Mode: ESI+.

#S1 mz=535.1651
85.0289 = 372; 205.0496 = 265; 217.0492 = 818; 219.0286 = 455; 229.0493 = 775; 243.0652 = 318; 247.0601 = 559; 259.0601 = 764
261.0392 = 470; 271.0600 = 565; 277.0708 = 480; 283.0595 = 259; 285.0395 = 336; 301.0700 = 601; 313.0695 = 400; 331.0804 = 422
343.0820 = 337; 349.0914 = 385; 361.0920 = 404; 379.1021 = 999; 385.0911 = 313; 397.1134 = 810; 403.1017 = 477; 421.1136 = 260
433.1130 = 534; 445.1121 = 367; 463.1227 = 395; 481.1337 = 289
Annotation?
Tentative composition C22H31O15+. (p = 0.85). CE 27.5.
Peak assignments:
  85.0289: C4H5O2+
  205.0496: C11H9O4+
  217.0492: C12H9O4+
  219.0286: C11H7O5+
  229.0493: C13H9O4+
  243.0652: C14H11O4+
  247.0601: C13H11O5+
  259.0601: C14H11O5+
  261.0392: C13H9O6+
  271.0600: C15H11O5+
  277.0708: C14H13O6+
  283.0595: C16H11O5+
  285.0395: C15H9O6+
  385.0911: C20H17O8+
  397.1134: C18H21O10+
  403.1017: C20H19O9+
  421.1136: C20H21O10+
  433.1130: C21H21O10+
  445.1121: C22H21O10+ loss of H10O5
  463.1227: C22H23O11+ loss of H8O4
  481.1337: C22H25O12+ loss of 3 H2O

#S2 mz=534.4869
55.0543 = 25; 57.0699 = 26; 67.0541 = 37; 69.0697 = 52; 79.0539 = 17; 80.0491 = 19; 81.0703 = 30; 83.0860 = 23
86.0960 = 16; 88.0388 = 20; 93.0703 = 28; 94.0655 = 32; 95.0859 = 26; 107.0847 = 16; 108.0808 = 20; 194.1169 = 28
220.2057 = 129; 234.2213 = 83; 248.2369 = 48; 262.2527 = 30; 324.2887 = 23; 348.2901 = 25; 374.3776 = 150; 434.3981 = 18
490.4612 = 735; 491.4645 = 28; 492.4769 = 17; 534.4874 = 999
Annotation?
Tentative composition C34H64NO3+. (p = 0.77). CE 27.5.
Peak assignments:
  67.0541: C5H7+
  69.0697: C5H9+
  81.0703: C6H9+
  94.0655: C6H8N+
  220.2057: C15H26N+
  234.2213: C16H28N+
  248.2369: C17H30N+
  262.2527: C18H32N+
  374.3776: C26H48N+
  490.4612: C32H60NO2+ loss of C2H4O
  534.4874: C34H64NO3+ (precursor)

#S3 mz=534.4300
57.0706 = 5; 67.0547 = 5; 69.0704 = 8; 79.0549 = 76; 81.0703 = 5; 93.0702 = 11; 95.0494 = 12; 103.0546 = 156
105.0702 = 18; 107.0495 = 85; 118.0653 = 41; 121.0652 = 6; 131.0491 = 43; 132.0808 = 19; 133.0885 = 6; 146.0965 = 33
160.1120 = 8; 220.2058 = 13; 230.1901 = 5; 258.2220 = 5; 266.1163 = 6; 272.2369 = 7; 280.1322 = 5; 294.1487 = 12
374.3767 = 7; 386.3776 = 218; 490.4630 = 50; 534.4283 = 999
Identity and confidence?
Candidate ion formulas, none certain: C36H56NO2+ 0.85. Assuming C36H56NO2+: assigned ions: 386.3776 C27H48N+, 294.1487 C19H20NO2+, 220.2058 C15H26N+, 146.0965 C10H12N+, 132.0808 C9H10N+, 131.0491 C9H7O+, 118.0653 C8H8N+, 107.0495 C7H7O+, 105.0702 C8H9+, 103.0546 C8H7+, 95.0494 C6H7O+, 93.0702 C7H9+, 79.0549 C6H7+. CE 27.5.

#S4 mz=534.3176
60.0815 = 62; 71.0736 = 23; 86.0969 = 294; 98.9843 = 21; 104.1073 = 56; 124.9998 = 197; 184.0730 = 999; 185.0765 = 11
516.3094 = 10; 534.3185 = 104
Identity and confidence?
Probably PC 18:2, C26H48NO8P, as [M+H]+. (p = 0.72). CE 27.5.
Peak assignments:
  60.0815: C3H10N+
  86.0969: C5H12N+
  104.1073: C5H14NO+
  124.9998: C2H6O4P+
  184.0730: C5H15NO4P+
  534.3185: C26H49NO8P+ (precursor)

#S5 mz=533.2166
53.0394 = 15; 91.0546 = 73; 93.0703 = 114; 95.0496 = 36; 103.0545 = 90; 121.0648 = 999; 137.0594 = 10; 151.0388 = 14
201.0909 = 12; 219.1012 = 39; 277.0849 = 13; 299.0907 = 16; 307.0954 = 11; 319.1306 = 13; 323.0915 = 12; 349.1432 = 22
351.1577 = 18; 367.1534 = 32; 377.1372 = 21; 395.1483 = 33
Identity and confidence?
Low-mass fragments fit 121.0648 C8H9O+, 103.0545 C8H7+, 93.0703 C7H9+, 91.0546 C7H7+. CE 27.5.

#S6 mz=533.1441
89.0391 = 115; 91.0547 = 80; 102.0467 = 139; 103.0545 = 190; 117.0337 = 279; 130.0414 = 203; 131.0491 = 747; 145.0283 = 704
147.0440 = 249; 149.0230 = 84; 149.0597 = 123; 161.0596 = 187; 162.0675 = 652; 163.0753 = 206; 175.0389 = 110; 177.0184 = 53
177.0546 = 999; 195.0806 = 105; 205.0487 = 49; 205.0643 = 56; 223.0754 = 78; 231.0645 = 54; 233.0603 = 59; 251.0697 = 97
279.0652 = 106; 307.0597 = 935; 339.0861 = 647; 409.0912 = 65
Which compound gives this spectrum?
Tentative composition C29H25O10+. (p = 0.59). CE 27.5.
Peak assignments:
  89.0391: C7H5+
  91.0547: C7H7+
  102.0467: C8H6+•
  103.0545: C8H7+
  117.0337: C8H5O+
  130.0414: C9H6O+•
  131.0491: C9H7O+
  145.0283: C9H5O2+
  147.0440: C9H7O2+
  149.0230: C8H5O3+
  149.0597: C9H9O2+
  161.0596: C10H9O2+
  162.0675: C10H10O2+•
  163.0753: C10H11O2+
  175.0389: C10H7O3+
  177.0184: C9H5O4+
  177.0546: C10H9O3+
  195.0806: C14H11O+
  205.0643: C15H9O+
  223.0754: C15H11O2+
  233.0603: C16H9O2+
  251.0697: C16H11O3+
  279.0652: C17H11O4+
  307.0597: C18H11O5+
  339.0861: C19H15O6+
  409.0912: C22H17O8+

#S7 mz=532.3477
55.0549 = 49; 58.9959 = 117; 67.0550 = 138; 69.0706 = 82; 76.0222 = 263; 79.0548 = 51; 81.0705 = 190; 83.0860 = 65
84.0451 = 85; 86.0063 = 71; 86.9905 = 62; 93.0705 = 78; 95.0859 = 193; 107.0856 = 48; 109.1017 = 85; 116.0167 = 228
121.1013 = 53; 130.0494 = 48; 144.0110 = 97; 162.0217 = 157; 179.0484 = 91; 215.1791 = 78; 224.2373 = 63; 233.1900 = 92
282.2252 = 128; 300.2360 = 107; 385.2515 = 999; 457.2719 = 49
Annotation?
Low-mass fragments fit 121.1013 C9H13+, 109.1017 C8H13+, 95.0859 C7H11+, 93.0705 C7H9+, 84.0451 C4H6NO+, 83.0860 C6H11+, 81.0705 C6H9+, 79.0548 C6H7+, 69.0706 C5H9+, 67.0550 C5H7+. CE 27.5.

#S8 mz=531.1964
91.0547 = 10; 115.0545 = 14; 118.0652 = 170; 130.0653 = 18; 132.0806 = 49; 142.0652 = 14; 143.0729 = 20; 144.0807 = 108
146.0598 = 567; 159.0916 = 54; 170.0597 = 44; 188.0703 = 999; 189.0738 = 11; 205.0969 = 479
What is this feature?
Candidate ion formulas, none certain: C26H31N2O10+ 0.52. Assuming C26H31N2O10+: assigned ions: 205.0969 C11H13N2O2+, 188.0703 C11H10NO2+, 170.0597 C11H8NO+, 159.0916 C10H11N2+, 146.0598 C9H8NO+, 144.0807 C10H10N+, 132.0806 C9H10N+, 118.0652 C8H8N+. CE 27.5.

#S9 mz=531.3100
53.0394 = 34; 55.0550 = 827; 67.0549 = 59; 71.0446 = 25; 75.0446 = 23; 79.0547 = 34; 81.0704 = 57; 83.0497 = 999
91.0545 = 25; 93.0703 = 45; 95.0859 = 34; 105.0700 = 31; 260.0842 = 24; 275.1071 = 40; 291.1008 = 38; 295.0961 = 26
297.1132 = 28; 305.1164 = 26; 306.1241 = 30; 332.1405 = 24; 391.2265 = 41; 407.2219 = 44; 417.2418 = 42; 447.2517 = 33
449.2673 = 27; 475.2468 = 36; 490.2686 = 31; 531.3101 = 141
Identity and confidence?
Low-mass fragments fit 83.0497 C5H7O+, 81.0704 C6H9+, 67.0549 C5H7+. CE 27.5.

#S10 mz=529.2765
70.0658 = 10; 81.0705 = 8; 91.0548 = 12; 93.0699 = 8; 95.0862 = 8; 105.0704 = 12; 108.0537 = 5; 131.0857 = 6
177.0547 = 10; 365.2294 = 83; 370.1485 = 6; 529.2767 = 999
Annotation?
Low-mass fragments fit 131.0857 C10H11+, 105.0704 C8H9+, 95.0862 C7H11+, 93.0699 C7H9+, 91.0548 C7H7+, 81.0705 C6H9+, 70.0658 C4H8N+. CE 27.5.

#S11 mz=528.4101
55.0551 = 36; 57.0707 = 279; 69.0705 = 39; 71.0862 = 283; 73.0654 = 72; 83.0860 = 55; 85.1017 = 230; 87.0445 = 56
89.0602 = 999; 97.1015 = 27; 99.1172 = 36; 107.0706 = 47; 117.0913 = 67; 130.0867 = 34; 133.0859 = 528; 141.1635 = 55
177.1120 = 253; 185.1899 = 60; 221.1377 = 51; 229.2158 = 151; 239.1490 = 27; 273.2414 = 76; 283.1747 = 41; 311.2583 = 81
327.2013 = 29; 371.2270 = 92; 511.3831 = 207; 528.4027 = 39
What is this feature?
Likely CCCCCCCCCCOCCOCCOCCOCCOCCOCCOCCOCCO or a close isomer (C26H54O9, [M+NH4]+). Class: Organooxygen compounds. (p = 0.70). CE 27.5.
Possible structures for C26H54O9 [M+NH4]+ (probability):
  CCCCCCCCCCOCCOCCOCCOCCOCCOCCOCCOCCO 0.70
  none of these 0.30
Peak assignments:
  57.0707: C4H9+
  71.0862: C5H11+
  73.0654: C4H9O+
  83.0860: C6H11+
  85.1017: C6H13+
  87.0445: C4H7O2+
  89.0602: C4H9O2+
  107.0706: C4H11O3+
  117.0913: C6H13O2+
  133.0859: C6H13O3+
  141.1635: C10H21+
  177.1120: C8H17O4+
  185.1899: C12H25O+
  221.1377: C10H21O5+
  229.2158: C14H29O2+
  283.1747: C12H27O7+
  371.2270: C16H35O9+
  511.3831: C26H55O9+ loss of NH3

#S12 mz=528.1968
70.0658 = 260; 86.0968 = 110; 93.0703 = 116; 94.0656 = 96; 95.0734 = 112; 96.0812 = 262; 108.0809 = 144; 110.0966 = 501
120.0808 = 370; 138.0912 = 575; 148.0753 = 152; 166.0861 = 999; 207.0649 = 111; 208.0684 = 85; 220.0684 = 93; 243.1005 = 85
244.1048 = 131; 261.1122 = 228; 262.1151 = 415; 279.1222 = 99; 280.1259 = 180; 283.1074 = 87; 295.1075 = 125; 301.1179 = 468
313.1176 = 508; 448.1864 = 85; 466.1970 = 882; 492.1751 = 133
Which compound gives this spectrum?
Ion C26H30N3O9+, likely [M+H]+ of C26H29N3O9; structure open. (p = 0.75). CE 27.5.
Peak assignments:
  70.0658: C4H8N+
  86.0968: C5H12N+
  93.0703: C7H9+
  94.0656: C6H8N+
  96.0812: C6H10N+
  108.0809: C7H10N+
  110.0966: C7H12N+
  120.0808: C8H10N+
  138.0912: C8H12NO+
  148.0753: C9H10NO+
  166.0861: C9H12NO2+
  207.0649: C11H11O4+
  244.1048: C10H16N2O5+•
  261.1122: C15H17O4+
  279.1222: C15H19O5+
  283.1074: C16H15N2O3+
  295.1075: C17H15N2O3+
  301.1179: C16H17N2O4+
  313.1176: C17H17N2O4+
  448.1864: C25H26N3O5+ loss of CH4O4
  466.1970: C25H28N3O6+ loss of CH2O3

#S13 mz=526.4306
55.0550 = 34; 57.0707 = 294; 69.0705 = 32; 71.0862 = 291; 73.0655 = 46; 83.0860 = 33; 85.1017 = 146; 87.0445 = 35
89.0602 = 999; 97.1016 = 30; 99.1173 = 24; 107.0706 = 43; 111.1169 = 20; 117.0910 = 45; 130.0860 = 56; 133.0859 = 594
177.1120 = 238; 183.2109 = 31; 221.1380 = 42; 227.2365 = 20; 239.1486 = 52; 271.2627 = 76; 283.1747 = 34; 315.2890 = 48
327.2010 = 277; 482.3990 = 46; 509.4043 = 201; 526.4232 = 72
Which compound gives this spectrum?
Tentatively CCCCCCCCCCCCCOCCOCCOCCOCCOCCOCCOCCO or a related isomer (C27H56O8, [M+NH4]+). Class: Organooxygen compounds. (p = 0.68). CE 27.5.
Possible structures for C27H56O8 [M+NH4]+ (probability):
  CCCCCCCCCCCCCOCCOCCOCCOCCOCCOCCOCCO 0.68
  CC(C)CCCCCCCCCCOCCOCCOCCOCCOCCOCCOCCO 0.04
  none of these 0.28
Peak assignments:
  57.0707: C4H9+
  71.0862: C5H11+
  73.0655: C4H9O+
  85.1017: C6H13+
  107.0706: C4H11O3+
  117.0910: C6H13O2+
  239.1486: C10H23O6+
  271.2627: C17H35O2+
  327.2010: C14H31O8+
  509.4043: C27H57O8+ loss of NH3

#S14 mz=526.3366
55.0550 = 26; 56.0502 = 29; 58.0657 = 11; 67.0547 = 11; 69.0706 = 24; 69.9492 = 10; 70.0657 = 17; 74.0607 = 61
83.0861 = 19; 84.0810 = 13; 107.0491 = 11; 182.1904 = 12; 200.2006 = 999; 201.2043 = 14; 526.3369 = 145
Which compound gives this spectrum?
Candidate ion formulas, none certain: C28H48NO8+ 0.82. Assuming C28H48NO8+: peaks explained: 200.2006 C12H26NO+, 74.0607 C3H8NO+. CE 27.5.

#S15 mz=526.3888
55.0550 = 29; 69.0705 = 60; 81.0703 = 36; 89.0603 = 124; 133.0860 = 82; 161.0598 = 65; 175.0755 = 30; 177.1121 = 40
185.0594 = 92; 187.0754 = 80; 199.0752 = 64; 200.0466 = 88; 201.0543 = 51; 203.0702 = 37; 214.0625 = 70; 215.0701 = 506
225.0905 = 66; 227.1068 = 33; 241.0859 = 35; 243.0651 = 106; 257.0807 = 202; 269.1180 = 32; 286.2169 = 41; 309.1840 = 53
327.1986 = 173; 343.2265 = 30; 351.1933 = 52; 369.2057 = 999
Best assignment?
Tentative composition C33H52NO4+. (p = 0.59). CE 27.5.
Peak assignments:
  69.0705: C5H9+
  161.0598: C10H9O2+
  185.0594: C12H9O2+
  187.0754: C12H11O2+
  199.0752: C13H11O2+
  201.0543: C12H9O3+
  215.0701: C13H11O3+
  225.0905: C15H13O2+
  243.0651: C14H11O4+
  257.0807: C15H13O4+
  286.2169: C19H28NO+
  369.2057: C23H29O4+

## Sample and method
Organism listed for the study: Coriandrum sativum
Acquired on: Q Exactive
Project: Reference metabolome of Coriandrum sativum, several tissues, redundant spectra removed
